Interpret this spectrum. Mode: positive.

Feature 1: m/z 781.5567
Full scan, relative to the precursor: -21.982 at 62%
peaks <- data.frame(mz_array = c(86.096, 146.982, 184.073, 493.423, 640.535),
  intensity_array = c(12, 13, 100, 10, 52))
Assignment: Composition C44H79NO8P+; not identified further. Likely class: Glycerophospholipids. What was isolated is the M+1 isotope of that ion. (p = 0.96). Retention 738 s. CE 30.

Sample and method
Source: Caenorhabditis elegans
MS platform: Thermo Orbitrap ID-X Tribrid
Medium: NGM plates with OP50, 51 mM NaCl
Genotype: wild type
Method: positive mode lipidomics, C18
Time: day 1 adult
Material: whole worms (day 1 adults)
Sample: sample source: C.Elegans tissue
Data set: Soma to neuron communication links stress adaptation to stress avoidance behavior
